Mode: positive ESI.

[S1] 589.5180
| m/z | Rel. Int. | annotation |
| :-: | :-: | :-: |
| 79.0544 | 19 | C6H7+ |
| 81.0703 | 200 | C6H9+ |
| 83.0860 | 353 | C6H11+ |
| 85.1016 | 117 | C6H13+ |
| 93.0703 | 41 | C7H9+ |
| 95.0859 | 240 | C7H11+ |
| 97.0647 | 15 | C6H9O+ |
| 97.1015 | 348 | C7H13+ |
| 99.0807 | 12 |  |
| 99.1166 | 21 | C7H15+ |
| 107.0857 | 43 | C8H11+ |
| 109.1013 | 134 | C8H13+ |
| 111.0799 | 16 | C7H11O+ |
| 111.1170 | 206 | C8H15+ |
| 121.1012 | 127 | C9H13+ |
| 123.1167 | 78 | C9H15+ |
| 125.1324 | 47 | C9H17+ |
| 135.1167 | 124 | C10H15+ |
| 137.1324 | 39 | C10H17+ |
| 139.1476 | 11 |  |
| 149.1323 | 72 | C11H17+ |
| 151.1476 | 30 | C11H19+ |
| 153.1262 | 16 |  |
| 163.1484 | 33 | C12H19+ |
| 165.1627 | 19 |  |
| 177.1629 | 18 | C13H21+ |
| 191.1789 | 15 | C14H23+ |
| 233.2248 | 27 |  |
| 247.2425 | 26 | C18H31+ |
| 251.2366 | 65 | C17H31O+ |
| 265.2525 | 72 | C18H33O+ |
| 279.2678 | 11 |  |
| 289.2872 | 12 |  |
| 307.2996 | 26 | C21H39O+ |
| 323.2925 | 11 |  |
| 589.5185 | 999 | C38H69O4+ (precursor) |
What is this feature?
Ion formula probably C38H69O4+. The spectrum may be mixed. RT 17.8 min. Energy setting: 25.

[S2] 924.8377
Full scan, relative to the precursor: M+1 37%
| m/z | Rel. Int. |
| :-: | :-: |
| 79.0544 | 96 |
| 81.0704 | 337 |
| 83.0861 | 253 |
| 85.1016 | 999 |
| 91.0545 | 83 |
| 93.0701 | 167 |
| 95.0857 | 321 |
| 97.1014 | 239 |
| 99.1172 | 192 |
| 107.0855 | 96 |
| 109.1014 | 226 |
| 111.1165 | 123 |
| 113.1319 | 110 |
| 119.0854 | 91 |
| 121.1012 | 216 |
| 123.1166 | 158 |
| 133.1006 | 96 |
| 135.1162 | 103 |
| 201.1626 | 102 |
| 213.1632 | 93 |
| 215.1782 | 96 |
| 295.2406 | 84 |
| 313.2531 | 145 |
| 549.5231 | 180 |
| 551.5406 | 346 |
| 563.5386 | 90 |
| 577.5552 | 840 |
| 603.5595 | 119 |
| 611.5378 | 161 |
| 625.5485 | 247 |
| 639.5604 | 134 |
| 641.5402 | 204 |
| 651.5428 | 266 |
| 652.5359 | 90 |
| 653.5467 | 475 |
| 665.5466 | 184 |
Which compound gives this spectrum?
Small ions: 123.1166 C9H15+, 121.1012 C9H13+, 119.0854 C9H11+, 111.1165 C8H15+, 109.1014 C8H13+, 107.0855 C8H11+, 99.1172 C7H15+, 97.1014 C7H13+, 95.0857 C7H11+, 93.0701 C7H9+, 91.0545 C7H7+, 85.1016 C6H13+, 83.0861 C6H11+, 81.0704 C6H9+, 79.0544 C6H7+. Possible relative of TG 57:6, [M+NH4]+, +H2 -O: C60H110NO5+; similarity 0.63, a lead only. RT 17.8 min. Energy setting: 25.

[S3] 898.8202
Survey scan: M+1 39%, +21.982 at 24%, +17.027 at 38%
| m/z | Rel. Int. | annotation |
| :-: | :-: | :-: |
| 81.0703 | 187 | C6H9+ |
| 83.0861 | 135 | C6H11+ |
| 85.1015 | 339 | C6H13+ |
| 93.0698 | 81 | C7H9+ |
| 95.0857 | 201 | C7H11+ |
| 97.1013 | 131 | C7H13+ |
| 99.1167 | 62 | C7H15+ |
| 109.1012 | 146 | C8H13+ |
| 111.1171 | 93 | C8H15+ |
| 121.1016 | 119 | C9H13+ |
| 123.1166 | 55 | C9H15+ |
| 133.1008 | 51 | C10H13+ |
| 135.1166 | 93 | C10H15+ |
| 184.0735 | 173 | C9H12O4+• |
| 203.1783 | 63 |  |
| 262.2529 | 114 | C18H32N+ |
| 263.2543 | 80 |  |
| 264.2682 | 999 | C18H34N+ |
| 265.2719 | 770 |  |
| 266.2770 | 177 |  |
| 393.3895 | 64 |  |
| 551.5401 | 246 | C36H71O3+ |
| 577.5564 | 174 | C38H73O3+ |
| 599.5058 | 76 | C39H67O4+ |
| 601.5131 | 146 |  |
| 603.5299 | 51 |  |
| 613.6031 | 68 |  |
| 614.6110 | 146 |  |
| 615.5272 | 479 |  |
| 615.6260 | 123 |  |
| 616.6293 | 194 |  |
| 617.5446 | 64 |  |
| 625.5497 | 159 |  |
| 627.5325 | 225 |  |
| 639.5354 | 63 |  |
| 641.5435 | 102 |  |
What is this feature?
Ion formula probably C58H108NO5+. Another ion of the same compound would help confirm this. (p = 0.58). RT 17.8 min. Energy setting: 25.

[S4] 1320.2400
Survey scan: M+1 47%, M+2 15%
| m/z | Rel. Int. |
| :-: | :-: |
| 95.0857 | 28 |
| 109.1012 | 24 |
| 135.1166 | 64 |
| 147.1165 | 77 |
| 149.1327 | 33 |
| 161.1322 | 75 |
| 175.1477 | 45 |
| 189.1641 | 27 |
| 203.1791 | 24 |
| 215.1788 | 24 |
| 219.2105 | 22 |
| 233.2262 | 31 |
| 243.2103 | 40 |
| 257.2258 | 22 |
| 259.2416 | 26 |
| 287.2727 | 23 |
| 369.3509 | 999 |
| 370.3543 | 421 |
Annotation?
Small ions: 161.1322 C12H17+, 147.1165 C11H15+, 135.1166 C10H15+. RT 17.8 min. Energy setting: 25.

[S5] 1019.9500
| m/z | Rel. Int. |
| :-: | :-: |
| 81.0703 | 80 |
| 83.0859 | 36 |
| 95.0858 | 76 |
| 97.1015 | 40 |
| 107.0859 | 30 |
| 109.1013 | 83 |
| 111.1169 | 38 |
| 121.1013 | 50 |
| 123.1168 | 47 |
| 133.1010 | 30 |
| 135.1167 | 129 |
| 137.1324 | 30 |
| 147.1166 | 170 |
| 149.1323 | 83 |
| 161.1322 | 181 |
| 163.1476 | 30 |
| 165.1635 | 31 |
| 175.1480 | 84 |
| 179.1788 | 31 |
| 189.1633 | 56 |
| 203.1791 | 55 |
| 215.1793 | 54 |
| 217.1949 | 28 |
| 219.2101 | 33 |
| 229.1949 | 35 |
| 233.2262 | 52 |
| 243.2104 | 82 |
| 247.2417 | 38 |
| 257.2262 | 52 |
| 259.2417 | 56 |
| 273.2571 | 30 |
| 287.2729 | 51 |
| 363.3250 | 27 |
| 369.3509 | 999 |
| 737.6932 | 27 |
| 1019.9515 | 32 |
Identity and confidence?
Small ions: 161.1322 C12H17+, 149.1323 C11H17+, 147.1166 C11H15+, 135.1167 C10H15+, 109.1013 C8H13+, 95.0858 C7H11+, 81.0703 C6H9+. RT 17.8 min. Energy setting: 25.

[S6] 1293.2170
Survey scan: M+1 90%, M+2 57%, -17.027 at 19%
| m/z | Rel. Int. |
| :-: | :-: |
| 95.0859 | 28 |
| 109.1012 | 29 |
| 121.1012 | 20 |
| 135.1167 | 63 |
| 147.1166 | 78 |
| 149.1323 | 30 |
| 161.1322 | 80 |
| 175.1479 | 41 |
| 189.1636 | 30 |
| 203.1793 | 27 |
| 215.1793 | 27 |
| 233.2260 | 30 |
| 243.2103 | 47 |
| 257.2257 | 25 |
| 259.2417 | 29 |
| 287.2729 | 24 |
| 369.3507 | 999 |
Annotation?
Small ions: 161.1322 C12H17+, 147.1166 C11H15+, 135.1167 C10H15+. RT 17.8 min. Energy setting: 25.

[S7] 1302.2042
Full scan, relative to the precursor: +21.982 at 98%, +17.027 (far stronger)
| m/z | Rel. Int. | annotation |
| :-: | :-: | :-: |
| 81.0704 | 54 | C6H9+ |
| 83.0859 | 22 |  |
| 95.0859 | 46 | C7H11+ |
| 97.1015 | 28 |  |
| 109.1013 | 47 | C8H13+ |
| 111.1170 | 32 |  |
| 121.1012 | 35 |  |
| 123.1168 | 29 |  |
| 133.1012 | 25 |  |
| 135.1167 | 97 | C10H15+ |
| 147.1166 | 125 | C11H15+ |
| 149.1324 | 57 | C11H17+ |
| 161.1324 | 140 | C12H17+ |
| 163.1478 | 22 |  |
| 165.1637 | 21 |  |
| 175.1478 | 76 | C13H19+ |
| 179.1792 | 26 |  |
| 189.1636 | 49 | C14H21+ |
| 201.1637 | 20 |  |
| 203.1791 | 39 |  |
| 215.1792 | 44 | C16H23+ |
| 217.1948 | 24 |  |
| 219.2099 | 27 |  |
| 229.1951 | 32 |  |
| 233.2263 | 43 | C17H29+ |
| 243.2103 | 70 | C18H27+ |
| 247.2423 | 27 |  |
| 257.2257 | 36 |  |
| 259.2413 | 47 | C19H31+ |
| 273.2574 | 23 |  |
| 287.2723 | 40 |  |
| 369.3509 | 999 | C27H45+ |
Annotation?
Ion formula probably C90H157O4+. (p = 0.69). RT 17.8 min. Energy setting: 25.

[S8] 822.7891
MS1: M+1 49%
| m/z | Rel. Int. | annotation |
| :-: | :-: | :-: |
| 81.0703 | 128 | C6H9+ |
| 83.0859 | 196 | C6H11+ |
| 85.1015 | 606 | C6H13+ |
| 95.0858 | 198 | C7H11+ |
| 97.1015 | 236 | C7H13+ |
| 99.1172 | 112 | C7H15+ |
| 109.1013 | 113 | C8H13+ |
| 111.1169 | 162 | C8H15+ |
| 113.1325 | 56 | C8H17+ |
| 121.1012 | 36 |  |
| 123.1168 | 64 | C9H15+ |
| 125.1323 | 44 | C9H17+ |
| 127.1481 | 46 | C9H19+ |
| 135.1165 | 50 | C10H15+ |
| 137.1326 | 44 | C10H17+ |
| 141.1633 | 42 | C10H21+ |
| 149.1325 | 37 |  |
| 151.1480 | 35 |  |
| 155.1792 | 33 |  |
| 169.1951 | 26 |  |
| 184.0729 | 71 |  |
| 211.2054 | 29 |  |
| 237.2207 | 28 |  |
| 239.2365 | 67 | C16H31O+ |
| 265.2522 | 44 | C18H33O+ |
| 313.2704 | 28 |  |
| 369.3523 | 61 | C27H45+ |
| 523.5003 | 385 |  |
| 535.5083 | 131 | C35H67O3+ |
| 537.5218 | 175 |  |
| 549.5242 | 999 | C36H69O3+ |
| 551.5364 | 255 |  |
| 563.5388 | 599 | C37H71O3+ |
| 564.5081 | 52 |  |
| 565.5126 | 57 |  |
| 577.5255 | 295 |  |
Which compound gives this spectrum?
Ion formula probably C52H104NO5+. RT 17.8 min. Energy setting: 25.

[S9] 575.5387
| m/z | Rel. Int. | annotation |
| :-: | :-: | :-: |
| 79.0548 | 63 | C6H7+ |
| 81.0703 | 578 | C6H9+ |
| 83.0859 | 999 | C6H11+ |
| 85.0648 | 42 | C5H9O+ |
| 85.1016 | 199 | C6H13+ |
| 93.0701 | 103 | C7H9+ |
| 95.0858 | 655 | C7H11+ |
| 97.0646 | 39 |  |
| 97.1014 | 918 | C7H13+ |
| 107.0858 | 118 | C8H11+ |
| 109.1013 | 421 | C8H13+ |
| 111.0798 | 45 | C7H11O+ |
| 111.1169 | 468 | C8H15+ |
| 121.1012 | 373 | C9H13+ |
| 123.1169 | 249 | C9H15+ |
| 125.0955 | 27 |  |
| 125.1326 | 104 | C9H17+ |
| 127.1112 | 28 |  |
| 135.1167 | 371 | C10H15+ |
| 137.1322 | 144 | C10H17+ |
| 139.1112 | 28 |  |
| 149.1326 | 170 | C11H17+ |
| 151.1471 | 52 |  |
| 153.1262 | 35 |  |
| 163.1480 | 79 | C12H19+ |
| 165.1628 | 45 |  |
| 177.1628 | 49 |  |
| 213.8454 | 32 |  |
| 219.2101 | 81 | C16H27+ |
| 237.2213 | 154 | C16H29O+ |
| 239.2355 | 33 |  |
| 247.2423 | 75 | C18H31+ |
| 265.2520 | 175 | C18H33O+ |
| 307.2978 | 36 |  |
| 313.2734 | 76 | C19H37O3+ |
| 339.2872 | 41 |  |
Identity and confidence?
Ion formula probably C38H71O3+. (p = 0.52) The spectrum may be mixed. RT 17.8 min. Energy setting: 25.

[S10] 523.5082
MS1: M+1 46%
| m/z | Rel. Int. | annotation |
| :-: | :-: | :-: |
| 81.0704 | 181 | C6H9+ |
| 83.0859 | 141 | C6H11+ |
| 85.1016 | 999 | C6H13+ |
| 95.0858 | 313 | C7H11+ |
| 97.1015 | 131 | C7H13+ |
| 99.1170 | 155 | C7H15+ |
| 109.1014 | 209 | C8H13+ |
| 111.1169 | 67 | C8H15+ |
| 113.1326 | 73 | C8H17+ |
| 123.1169 | 114 | C9H15+ |
| 125.1324 | 28 |  |
| 127.1480 | 41 | C9H19+ |
| 137.1323 | 62 | C10H17+ |
| 141.1635 | 44 | C10H21+ |
| 151.1481 | 32 |  |
| 155.1791 | 34 |  |
| 184.0727 | 103 |  |
| 185.0768 | 25 |  |
| 211.2055 | 135 | C14H27O+ |
| 225.2203 | 21 |  |
| 239.2368 | 99 | C16H31O+ |
| 283.2634 | 22 |  |
What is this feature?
Ion formula probably C34H67O3+. (p = 0.77). RT 17.8 min. Energy setting: 25.

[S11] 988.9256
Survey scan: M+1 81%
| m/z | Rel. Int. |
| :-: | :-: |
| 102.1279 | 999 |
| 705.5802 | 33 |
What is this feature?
Ion formula probably C63H122NO6+. Likely class: Glycerolipids. (p = 0.88). RT 17.8 min. Energy setting: 25.

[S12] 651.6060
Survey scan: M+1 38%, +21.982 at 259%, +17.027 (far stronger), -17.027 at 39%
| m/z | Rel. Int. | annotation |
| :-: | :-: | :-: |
| 79.0547 | 126 | C6H7+ |
| 81.0703 | 774 | C6H9+ |
| 83.0859 | 169 | C6H11+ |
| 85.1016 | 63 | C6H13+ |
| 91.0545 | 152 | C7H7+ |
| 93.0702 | 205 | C7H9+ |
| 95.0858 | 367 | C7H11+ |
| 97.1015 | 145 | C7H13+ |
| 105.0701 | 93 | C8H9+ |
| 107.0857 | 147 | C8H11+ |
| 109.1013 | 232 | C8H13+ |
| 111.1170 | 101 | C8H15+ |
| 117.0699 | 80 | C9H9+ |
| 119.0855 | 122 | C9H11+ |
| 121.1012 | 195 | C9H13+ |
| 123.1169 | 130 | C9H15+ |
| 131.0854 | 111 | C10H11+ |
| 133.1010 | 89 | C10H13+ |
| 135.1167 | 184 | C10H15+ |
| 137.1321 | 56 | C10H17+ |
| 145.1009 | 86 | C11H13+ |
| 147.1166 | 93 | C11H15+ |
| 149.1323 | 130 | C11H17+ |
| 151.1479 | 62 | C11H19+ |
| 159.1167 | 70 | C12H15+ |
| 161.1323 | 90 | C12H17+ |
| 163.1478 | 56 | C12H19+ |
| 175.1478 | 61 | C13H19+ |
| 201.1639 | 66 | C15H21+ |
| 265.2514 | 97 |  |
| 287.2731 | 71 | C21H35+ |
| 349.3095 | 66 | C23H41O2+ |
| 363.3250 | 999 | C24H43O2+ |
| 369.3508 | 196 | C27H45+ |
| 375.3251 | 240 | C25H43O2+ |
| 389.3412 | 68 | C26H45O2+ |
What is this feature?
A weak lead: CE 18:1, C45H78O2, [M+H]+. (p = 0.56). RT 17.8 min. Energy setting: 25.

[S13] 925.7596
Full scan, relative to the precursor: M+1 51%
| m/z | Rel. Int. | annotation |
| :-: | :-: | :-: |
| 81.0702 | 45 | C6H9+ |
| 83.0856 | 23 | C6H11+ |
| 85.1015 | 53 | C6H13+ |
| 86.1046 | 13 |  |
| 91.0540 | 13 | C7H7+ |
| 93.0700 | 16 | C7H9+ |
| 95.0859 | 51 | C7H11+ |
| 97.1015 | 22 | C7H13+ |
| 107.0858 | 14 | C8H11+ |
| 109.1009 | 24 | C8H13+ |
| 119.0853 | 14 | C9H11+ |
| 121.1007 | 31 | C9H13+ |
| 123.1166 | 22 | C9H15+ |
| 135.1164 | 23 | C10H15+ |
| 137.1320 | 15 | C10H17+ |
| 149.1319 | 14 | C11H17+ |
| 159.1151 | 11 |  |
| 303.2675 | 31 |  |
| 339.2870 | 14 |  |
| 552.5422 | 20 |  |
| 577.5422 | 12 |  |
| 578.5505 | 17 |  |
| 605.5491 | 22 | C39H73O4+ |
| 641.5452 | 51 |  |
| 642.5490 | 34 |  |
| 643.5659 | 20 | C42H75O4+ |
| 652.5518 | 14 |  |
| 653.5477 | 37 | C38H78KO5+ |
| 654.5553 | 83 |  |
| 667.5598 | 15 |  |
| 668.5678 | 31 |  |
| 669.5766 | 12 |  |
| 699.4692 | 12 |  |
| 857.7553 | 20 |  |
| 907.7990 | 15 |  |
| 925.7576 | 999 | C57H106KO6+ (precursor) |
What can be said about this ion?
The ion is C57H106KO6+. Likely class: Glycerolipids. Another ion of the same compound would help confirm this. (p = 0.97). RT 17.8 min. Energy setting: 25.

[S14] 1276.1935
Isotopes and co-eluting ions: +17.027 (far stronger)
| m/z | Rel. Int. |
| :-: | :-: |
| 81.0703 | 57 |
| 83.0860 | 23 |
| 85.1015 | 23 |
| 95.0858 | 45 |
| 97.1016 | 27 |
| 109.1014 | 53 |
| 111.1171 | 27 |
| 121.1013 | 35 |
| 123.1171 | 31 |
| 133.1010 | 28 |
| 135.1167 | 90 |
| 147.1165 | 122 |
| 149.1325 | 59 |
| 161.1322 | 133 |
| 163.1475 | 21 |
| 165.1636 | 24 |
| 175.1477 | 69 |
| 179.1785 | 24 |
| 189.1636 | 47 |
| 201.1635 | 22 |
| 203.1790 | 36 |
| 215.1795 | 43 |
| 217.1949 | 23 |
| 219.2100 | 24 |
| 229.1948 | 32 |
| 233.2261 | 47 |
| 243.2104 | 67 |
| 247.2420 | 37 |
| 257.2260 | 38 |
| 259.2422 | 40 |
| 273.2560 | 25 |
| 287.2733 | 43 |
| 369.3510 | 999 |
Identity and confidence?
Small ions: 161.1322 C12H17+, 149.1325 C11H17+, 147.1165 C11H15+, 135.1167 C10H15+, 109.1014 C8H13+, 81.0703 C6H9+. RT 17.8 min. Energy setting: 25.

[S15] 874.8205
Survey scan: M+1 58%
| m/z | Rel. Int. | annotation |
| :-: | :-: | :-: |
| 81.0703 | 206 | C6H9+ |
| 83.0859 | 401 | C6H11+ |
| 85.1016 | 174 | C6H13+ |
| 93.0700 | 34 |  |
| 95.0858 | 258 | C7H11+ |
| 97.1014 | 433 | C7H13+ |
| 107.0856 | 33 |  |
| 109.1013 | 166 | C8H13+ |
| 111.1170 | 240 | C8H15+ |
| 121.1012 | 114 | C9H13+ |
| 123.1169 | 102 | C9H15+ |
| 125.1326 | 80 | C9H17+ |
| 135.1167 | 108 | C10H15+ |
| 137.1322 | 62 | C10H17+ |
| 149.1323 | 57 | C11H17+ |
| 151.1480 | 42 | C11H19+ |
| 163.1477 | 37 |  |
| 184.0725 | 42 |  |
| 237.2193 | 38 |  |
| 247.2412 | 37 |  |
| 265.2517 | 94 |  |
| 289.2885 | 37 |  |
| 307.3000 | 47 | C21H39O+ |
| 313.2726 | 30 |  |
| 339.2887 | 54 | C21H39O3+ |
| 535.5062 | 57 |  |
| 549.5255 | 53 | C36H69O3+ |
| 561.5243 | 55 | C37H69O3+ |
| 563.5410 | 50 | C37H71O3+ |
| 575.5096 | 999 |  |
| 577.5172 | 219 |  |
| 587.5385 | 43 | C39H71O3+ |
| 589.5527 | 570 |  |
| 601.5226 | 184 |  |
| 603.5360 | 485 | C39H71O4+ |
| 615.5369 | 41 |  |
What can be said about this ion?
Ion formula probably C56H108NO5+. A better scan would help confirm this. (p = 0.71). RT 17.8 min. Energy setting: 25.

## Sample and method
Organism or sample type: Homo sapiens
Mass spectrometer: ABI Sciex 6600 TripleTOF
Genotype: wild type
Strain: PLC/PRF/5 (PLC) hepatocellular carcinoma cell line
Material: Cultured cells
Run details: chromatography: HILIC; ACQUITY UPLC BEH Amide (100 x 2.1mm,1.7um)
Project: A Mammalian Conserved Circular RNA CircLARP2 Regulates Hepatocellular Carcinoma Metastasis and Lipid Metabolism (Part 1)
